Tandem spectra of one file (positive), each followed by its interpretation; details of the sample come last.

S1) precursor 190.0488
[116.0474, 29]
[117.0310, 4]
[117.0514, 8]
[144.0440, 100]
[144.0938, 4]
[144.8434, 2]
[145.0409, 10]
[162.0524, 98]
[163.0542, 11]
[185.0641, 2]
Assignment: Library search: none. No formula scored well. Precursor loses CH2O2 to 144.0440, C2H2O3 to 116.0474. It comes off at 1.2 min.

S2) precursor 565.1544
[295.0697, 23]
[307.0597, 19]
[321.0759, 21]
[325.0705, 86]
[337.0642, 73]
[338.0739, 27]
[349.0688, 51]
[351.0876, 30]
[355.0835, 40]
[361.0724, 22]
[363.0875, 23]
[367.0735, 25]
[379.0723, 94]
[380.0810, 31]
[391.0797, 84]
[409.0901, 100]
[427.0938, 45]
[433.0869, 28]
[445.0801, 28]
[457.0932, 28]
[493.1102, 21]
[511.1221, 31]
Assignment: The ion is C26H29O14+. Some main peaks are unassigned, so the spectrum may be mixed. It comes off at 2.9 min.

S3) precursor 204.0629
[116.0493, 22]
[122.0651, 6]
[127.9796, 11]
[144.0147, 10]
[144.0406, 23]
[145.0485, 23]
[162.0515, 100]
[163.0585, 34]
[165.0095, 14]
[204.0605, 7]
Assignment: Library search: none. No formula scored well. Precursor loses C2H2O to 162.0515. It comes off at 2.9 min.

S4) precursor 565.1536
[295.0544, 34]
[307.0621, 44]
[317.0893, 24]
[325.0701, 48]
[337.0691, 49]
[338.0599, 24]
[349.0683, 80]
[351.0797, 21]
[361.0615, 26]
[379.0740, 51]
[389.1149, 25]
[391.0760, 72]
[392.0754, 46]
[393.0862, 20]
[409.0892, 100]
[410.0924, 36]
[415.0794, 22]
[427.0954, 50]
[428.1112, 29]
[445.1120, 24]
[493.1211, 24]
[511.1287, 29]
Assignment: The ion is C26H29O14+. It comes off at 2.9 min.

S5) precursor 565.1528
[295.0568, 34]
[325.0696, 79] C18H13O6+
[337.0687, 41] C19H13O6+
[349.0699, 56]
[350.0775, 22]
[351.0832, 22] C20H15O6+
[355.0803, 19] C19H15O7+
[363.0812, 18]
[379.0804, 79]
[380.0827, 21]
[391.0785, 51]
[392.0861, 22]
[397.0888, 20] C21H17O8+ (loss of C5H12O6)
[403.0853, 25] C16H19O12+ (loss of C10H10O2)
[409.0904, 100]
[410.0955, 26]
[415.0810, 22] C24H15O7+ (loss of C2H14O7)
[427.0993, 51] C22H19O9+ (loss of C4H10O5)
[433.0896, 18] C24H17O8+ (loss of C2H12O6)
[445.0944, 22]
[463.1046, 23]
[511.1266, 18] C26H23O11+ (loss of 3 H2O)
Assignment: The ion is C26H29O14+. Likely class: Flavonoids. It comes off at 2.9 min.

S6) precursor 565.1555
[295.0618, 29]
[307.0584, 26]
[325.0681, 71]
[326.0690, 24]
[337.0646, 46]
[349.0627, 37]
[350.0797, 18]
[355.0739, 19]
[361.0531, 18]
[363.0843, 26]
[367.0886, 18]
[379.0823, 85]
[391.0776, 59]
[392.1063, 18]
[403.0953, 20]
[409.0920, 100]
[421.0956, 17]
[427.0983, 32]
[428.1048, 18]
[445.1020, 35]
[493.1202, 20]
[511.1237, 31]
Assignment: The ion is C26H29O14+. This scan alone may not settle the call. It comes off at 2.9 min.

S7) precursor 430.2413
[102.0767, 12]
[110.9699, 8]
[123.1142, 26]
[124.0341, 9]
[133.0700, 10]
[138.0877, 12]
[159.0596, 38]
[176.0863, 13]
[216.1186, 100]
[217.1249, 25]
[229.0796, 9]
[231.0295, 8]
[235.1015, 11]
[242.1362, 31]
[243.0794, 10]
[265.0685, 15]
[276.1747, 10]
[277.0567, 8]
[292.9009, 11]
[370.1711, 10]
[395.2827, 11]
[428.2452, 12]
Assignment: The ion is C21H36NO8+. This scan alone may not settle the call. Some main peaks are unassigned, so the spectrum may be mixed. It comes off at 3.3 min.

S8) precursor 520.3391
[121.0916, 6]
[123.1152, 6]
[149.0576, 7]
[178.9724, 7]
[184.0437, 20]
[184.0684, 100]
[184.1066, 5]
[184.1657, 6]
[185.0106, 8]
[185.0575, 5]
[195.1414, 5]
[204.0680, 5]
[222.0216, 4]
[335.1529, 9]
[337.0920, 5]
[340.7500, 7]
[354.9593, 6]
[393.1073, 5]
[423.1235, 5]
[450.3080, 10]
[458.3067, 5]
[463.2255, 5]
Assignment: Tentative composition C26H51NO7P+. Some main peaks are unassigned, so the spectrum may be mixed. It comes off at 5.8 min.

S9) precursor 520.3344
[104.1078, 5] C5H14NO+
[150.0594, 4]
[159.0241, 3]
[181.9921, 6]
[184.0715, 100]
[185.0800, 12] C9H13O4+
[185.1330, 4] C14H17+
[217.1547, 3]
[247.1667, 4]
[262.9546, 5]
[271.1630, 3]
[292.1938, 4]
[313.2140, 5] C14H34O5P+
[323.1530, 5]
[357.2744, 3]
[370.1810, 3]
[375.1781, 4]
[405.1470, 4]
[431.8582, 3]
[481.2956, 4]
[483.3379, 3]
[485.1441, 4]
Assignment: The ion is C26H51NO7P+. Likely class: Glycerophospholipids. This scan alone may not settle the call. It comes off at 5.8 min.

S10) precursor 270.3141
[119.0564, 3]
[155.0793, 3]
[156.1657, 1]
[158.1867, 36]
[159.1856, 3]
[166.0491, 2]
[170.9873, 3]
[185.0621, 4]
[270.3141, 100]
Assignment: Tentative composition C18H40N+. It comes off at 5.8 min.

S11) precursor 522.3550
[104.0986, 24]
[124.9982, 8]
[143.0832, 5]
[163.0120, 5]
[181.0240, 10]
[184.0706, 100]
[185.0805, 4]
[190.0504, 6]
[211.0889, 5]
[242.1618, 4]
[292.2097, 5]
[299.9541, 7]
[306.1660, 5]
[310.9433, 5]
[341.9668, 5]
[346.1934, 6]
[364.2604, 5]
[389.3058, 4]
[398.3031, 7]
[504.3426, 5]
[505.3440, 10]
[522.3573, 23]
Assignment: The ion is C26H53NO7P+. It comes off at 6.2 min.

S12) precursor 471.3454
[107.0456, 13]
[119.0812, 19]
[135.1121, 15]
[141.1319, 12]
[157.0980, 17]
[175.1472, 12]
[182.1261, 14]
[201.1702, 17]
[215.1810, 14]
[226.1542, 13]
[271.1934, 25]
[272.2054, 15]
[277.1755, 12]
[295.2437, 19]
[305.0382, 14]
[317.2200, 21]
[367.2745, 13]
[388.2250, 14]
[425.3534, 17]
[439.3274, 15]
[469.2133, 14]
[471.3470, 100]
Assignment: The ion is C30H47O4+. This scan alone may not settle the call. Some main peaks are unassigned, so the spectrum may be mixed. It comes off at 6.2 min.

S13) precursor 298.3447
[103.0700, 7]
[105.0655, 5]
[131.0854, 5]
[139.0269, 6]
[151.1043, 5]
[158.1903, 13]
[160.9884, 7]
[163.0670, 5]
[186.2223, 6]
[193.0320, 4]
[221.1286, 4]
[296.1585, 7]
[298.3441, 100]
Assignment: The ion is C20H44N+. This scan alone may not settle the call. It comes off at 6.3 min.

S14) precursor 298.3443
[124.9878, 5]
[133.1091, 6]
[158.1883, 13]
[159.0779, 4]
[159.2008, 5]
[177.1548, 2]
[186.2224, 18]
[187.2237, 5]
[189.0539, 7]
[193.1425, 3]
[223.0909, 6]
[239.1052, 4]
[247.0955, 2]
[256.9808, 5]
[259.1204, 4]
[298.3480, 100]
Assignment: The ion is C20H44N+. This scan alone may not settle the call. It comes off at 6.4 min.

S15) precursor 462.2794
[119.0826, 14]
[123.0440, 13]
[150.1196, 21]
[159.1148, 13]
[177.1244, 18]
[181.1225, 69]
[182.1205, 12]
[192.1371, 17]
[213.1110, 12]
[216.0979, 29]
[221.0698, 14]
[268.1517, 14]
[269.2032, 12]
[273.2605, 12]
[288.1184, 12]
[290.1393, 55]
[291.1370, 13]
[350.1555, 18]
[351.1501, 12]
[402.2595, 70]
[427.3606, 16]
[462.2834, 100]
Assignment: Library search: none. No formula scored well. Precursor loses C2H4O2 to 402.2595. It comes off at 6.8 min.

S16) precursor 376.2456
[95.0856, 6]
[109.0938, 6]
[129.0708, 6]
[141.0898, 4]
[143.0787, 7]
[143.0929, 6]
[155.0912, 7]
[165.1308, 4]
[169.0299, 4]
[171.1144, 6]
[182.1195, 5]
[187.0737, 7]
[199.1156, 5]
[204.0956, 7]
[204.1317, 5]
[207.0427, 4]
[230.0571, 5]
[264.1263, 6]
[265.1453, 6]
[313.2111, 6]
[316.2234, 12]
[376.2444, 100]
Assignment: Tentative composition C20H35NNaO4+. This scan alone may not settle the call. It comes off at 6.9 min.

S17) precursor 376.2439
[113.0523, 7]
[123.1189, 4]
[133.0811, 4]
[136.1156, 9]
[155.1074, 5] C9H15O2+
[181.0975, 5]
[182.1085, 1]
[182.1332, 4]
[183.1180, 4] C14H15+ (loss of C6H20NNaO4)
[204.0989, 8] C10H15NNaO2+ (loss of C10H20O2)
[234.1466, 3]
[264.1210, 24] C12H19NNaO4+ (loss of C8H16)
[302.1861, 3]
[316.2267, 16]
[317.2498, 6]
[341.1477, 3]
[355.2271, 3]
[356.2231, 2]
[376.2463, 100] C20H35NNaO4+ precursor
Assignment: Tentative composition C20H35NNaO4+. This scan alone may not settle the call. It comes off at 6.9 min.

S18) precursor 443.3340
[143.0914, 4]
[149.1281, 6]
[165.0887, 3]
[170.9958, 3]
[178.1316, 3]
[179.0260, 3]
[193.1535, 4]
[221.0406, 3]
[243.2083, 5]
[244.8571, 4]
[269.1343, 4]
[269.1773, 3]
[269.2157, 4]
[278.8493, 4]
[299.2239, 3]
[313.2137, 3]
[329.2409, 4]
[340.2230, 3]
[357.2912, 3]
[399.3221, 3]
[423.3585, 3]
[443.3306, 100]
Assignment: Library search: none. No formula scored well. Fragments with one fitting formula: 143.0914 C5H11N4O+. It comes off at 6.9 min.

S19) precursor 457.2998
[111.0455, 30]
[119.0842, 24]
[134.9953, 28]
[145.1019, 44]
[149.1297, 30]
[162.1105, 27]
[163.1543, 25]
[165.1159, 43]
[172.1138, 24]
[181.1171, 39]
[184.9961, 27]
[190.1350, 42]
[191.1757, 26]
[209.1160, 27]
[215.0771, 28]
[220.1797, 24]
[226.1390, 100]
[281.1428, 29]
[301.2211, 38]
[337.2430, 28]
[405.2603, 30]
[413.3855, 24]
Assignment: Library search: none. No formula scored well. Fragments with one fitting formula: 163.1543 C6H19N4O+, 145.1019 C11H13+. It comes off at 7.0 min.

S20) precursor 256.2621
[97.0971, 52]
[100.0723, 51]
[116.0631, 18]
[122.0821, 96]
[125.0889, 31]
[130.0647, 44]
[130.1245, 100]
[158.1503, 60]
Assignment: Tentative composition C16H34NO+. This scan alone may not settle the call. It comes off at 7.2 min.

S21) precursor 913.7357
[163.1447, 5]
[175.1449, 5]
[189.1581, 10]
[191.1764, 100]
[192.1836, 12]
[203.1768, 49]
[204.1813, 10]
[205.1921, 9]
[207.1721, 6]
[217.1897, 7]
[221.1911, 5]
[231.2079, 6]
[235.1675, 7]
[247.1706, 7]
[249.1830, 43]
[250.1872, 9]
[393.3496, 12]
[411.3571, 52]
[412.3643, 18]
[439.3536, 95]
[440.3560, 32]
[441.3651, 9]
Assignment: Tentative composition C60H97O6+. This ion alone may not settle the call. Some main peaks are unassigned, so the spectrum may be mixed. It comes off at 7.2 min.

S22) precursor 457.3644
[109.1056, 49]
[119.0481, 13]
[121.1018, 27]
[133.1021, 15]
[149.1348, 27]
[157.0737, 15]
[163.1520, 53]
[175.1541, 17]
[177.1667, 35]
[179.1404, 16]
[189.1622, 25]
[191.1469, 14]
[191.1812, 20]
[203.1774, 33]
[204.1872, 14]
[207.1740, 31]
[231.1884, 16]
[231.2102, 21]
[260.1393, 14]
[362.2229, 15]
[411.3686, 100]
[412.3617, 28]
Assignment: Tentative composition C30H49O3+. Some main peaks are unassigned, so the spectrum may be mixed. It comes off at 7.2 min.

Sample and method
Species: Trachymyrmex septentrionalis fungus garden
MS platform: maXis
Study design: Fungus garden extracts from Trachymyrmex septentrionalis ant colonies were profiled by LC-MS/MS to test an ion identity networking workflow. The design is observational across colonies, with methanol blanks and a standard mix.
Run details: extract: dichloromethane-methanol 2:1; method: reverse phase C18, ESI positive, maXis Q-TOF; material: fungus garden; latitude and longitude as deposited: 30.44 N, 84.50 W
Project: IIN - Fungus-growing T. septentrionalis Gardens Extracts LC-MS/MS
